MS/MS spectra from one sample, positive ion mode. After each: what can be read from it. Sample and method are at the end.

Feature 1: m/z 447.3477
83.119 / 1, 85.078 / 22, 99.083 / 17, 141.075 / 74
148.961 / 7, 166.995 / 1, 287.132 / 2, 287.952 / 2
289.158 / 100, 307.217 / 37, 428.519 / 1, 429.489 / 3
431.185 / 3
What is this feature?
Best ion formula, uncertain: C28H47O4+. This scan alone may not settle the call. Some main peaks are unassigned, so the spectrum may be mixed. Retention time: 53.0 min.

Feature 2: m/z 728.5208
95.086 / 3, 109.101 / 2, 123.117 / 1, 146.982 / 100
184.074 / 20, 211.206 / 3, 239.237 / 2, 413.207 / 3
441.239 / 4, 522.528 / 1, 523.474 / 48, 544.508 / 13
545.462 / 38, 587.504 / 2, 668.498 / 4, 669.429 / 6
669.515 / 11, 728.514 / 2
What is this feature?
Likely formula C38H76NO8P ([M+Na]+, ion C38H76NNaO8P+). Class: Glycerophospholipids. Retention time: 53.2 min.
Peak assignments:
- 728.514 = C38H76NNaO8P+ (precursor)
- 668.498 = C36H72NNaO6P+ (C2H4O2 lost)
- 523.474 = C33H63O4+
- 146.982 = C2H5NaO4P+

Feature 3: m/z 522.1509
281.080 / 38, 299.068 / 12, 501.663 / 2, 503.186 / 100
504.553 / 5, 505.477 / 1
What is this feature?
Likely siloxane background ion. This scan alone may not settle the call. Retention time: 53.8 min.

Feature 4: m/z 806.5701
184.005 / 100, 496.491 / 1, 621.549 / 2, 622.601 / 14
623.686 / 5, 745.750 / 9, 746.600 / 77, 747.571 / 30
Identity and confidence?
Best ion formula, uncertain: C46H81NO8P+. This scan alone may not settle the call. Retention time: 54.1 min.

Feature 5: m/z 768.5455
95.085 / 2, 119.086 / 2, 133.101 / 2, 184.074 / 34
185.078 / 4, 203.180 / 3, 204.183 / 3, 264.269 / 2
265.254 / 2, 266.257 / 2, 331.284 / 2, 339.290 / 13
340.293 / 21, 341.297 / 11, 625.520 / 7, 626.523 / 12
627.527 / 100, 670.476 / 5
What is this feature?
Best ion formula, uncertain: C43H77NO8P+. The selected precursor is its M+2 isotope peak. Retention time: 54.2 min.

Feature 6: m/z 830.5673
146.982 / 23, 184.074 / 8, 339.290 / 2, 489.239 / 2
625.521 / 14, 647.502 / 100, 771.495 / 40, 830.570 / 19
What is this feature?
Likely formula C46H82NO8P ([M+Na]+, ion C46H82NNaO8P+). Class: Glycerophospholipids. Retention time: 54.6 min.
Peak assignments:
- 830.570 = C46H82NNaO8P+ (precursor)
- 771.495 = C43H73NaO8P+ (C3H9N lost)
- 146.982 = C2H5NaO4P+

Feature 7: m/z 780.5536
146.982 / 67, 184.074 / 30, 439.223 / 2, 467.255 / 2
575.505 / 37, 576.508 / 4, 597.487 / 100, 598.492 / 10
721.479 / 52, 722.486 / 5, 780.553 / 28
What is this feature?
A weak lead: PC 34:2, C42H80NO8P, [M+Na]+. Retention time: 54.6 min.
Peak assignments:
- 780.553 = C42H80NNaO8P+ (precursor)
- 721.479 = C39H71NaO8P+ (C3H9N lost)
- 575.505 = C37H67O4+
- 146.982 = C2H5NaO4P+

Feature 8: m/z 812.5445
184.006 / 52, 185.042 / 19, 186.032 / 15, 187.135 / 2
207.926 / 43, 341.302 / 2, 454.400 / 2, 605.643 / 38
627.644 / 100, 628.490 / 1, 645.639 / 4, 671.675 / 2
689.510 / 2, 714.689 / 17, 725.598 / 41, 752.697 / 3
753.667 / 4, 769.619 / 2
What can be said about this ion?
Best ion formula, uncertain: C44H79NO10P+. Some main peaks are unassigned, so the spectrum may be mixed. Retention time: 54.9 min.

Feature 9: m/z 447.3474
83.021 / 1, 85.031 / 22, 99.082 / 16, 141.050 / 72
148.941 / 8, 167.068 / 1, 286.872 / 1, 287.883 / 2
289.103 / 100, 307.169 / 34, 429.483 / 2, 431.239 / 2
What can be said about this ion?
Best ion formula, uncertain: C28H47O4+. Some main peaks are unassigned, so the spectrum may be mixed. Retention time: 55.1 min.

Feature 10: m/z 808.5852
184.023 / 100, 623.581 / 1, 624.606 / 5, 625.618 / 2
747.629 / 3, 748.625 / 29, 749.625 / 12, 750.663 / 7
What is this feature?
Best ion formula, uncertain: C46H83NO8P+. Retention time: 56.0 min.
Peak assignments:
- 184.023 = C7H6NO5+

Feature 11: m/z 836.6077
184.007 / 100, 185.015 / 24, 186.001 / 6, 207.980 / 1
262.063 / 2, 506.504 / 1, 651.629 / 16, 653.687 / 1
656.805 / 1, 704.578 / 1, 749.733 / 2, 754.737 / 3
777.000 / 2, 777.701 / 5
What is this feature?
Best ion formula, uncertain: C48H85NO8P+. The selected precursor is its M+2 isotope peak. Retention time: 56.1 min.

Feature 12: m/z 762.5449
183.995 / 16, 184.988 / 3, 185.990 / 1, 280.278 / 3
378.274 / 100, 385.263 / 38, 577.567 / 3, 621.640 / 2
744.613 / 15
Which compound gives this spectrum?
Best ion formula, uncertain: C44H77NO7P+. Retention time: 56.7 min.

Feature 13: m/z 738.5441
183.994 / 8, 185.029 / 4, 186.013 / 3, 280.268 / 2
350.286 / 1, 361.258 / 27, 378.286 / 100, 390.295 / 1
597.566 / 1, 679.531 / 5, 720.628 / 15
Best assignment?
Best ion formula, uncertain: C42H77NO7P+. This scan alone may not settle the call. Retention time: 56.8 min.

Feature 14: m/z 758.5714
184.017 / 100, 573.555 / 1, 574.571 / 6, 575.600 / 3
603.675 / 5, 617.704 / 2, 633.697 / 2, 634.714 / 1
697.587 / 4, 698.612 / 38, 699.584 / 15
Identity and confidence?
Probably PC 34:2, C42H80NO8P, as [M+H]+. This scan alone may not settle the call. Retention time: 57.5 min.
Peak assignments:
- 184.017 = C7H7NO3P+

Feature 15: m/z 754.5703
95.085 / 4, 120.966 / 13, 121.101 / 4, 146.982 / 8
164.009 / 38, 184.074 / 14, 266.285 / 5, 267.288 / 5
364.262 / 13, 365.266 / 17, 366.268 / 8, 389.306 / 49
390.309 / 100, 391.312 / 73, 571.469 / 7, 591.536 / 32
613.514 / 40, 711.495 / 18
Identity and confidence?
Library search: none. Candidate ion formulas, none certain: C41H82NNaO7P+ (score 0.25, explains 85%). Retention time: 58.1 min.

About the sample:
Source: Homo sapiens
Mass spectrometer: LTQ Orbitrap Velos
Sample metadata: material: primary lung fibroblasts; treatment: mock infection (no virus); time: 12 h; method: lipidomics LC-MS/MS, positive mode, HSS T3, LTQ Orbitrap Velos
Dataset: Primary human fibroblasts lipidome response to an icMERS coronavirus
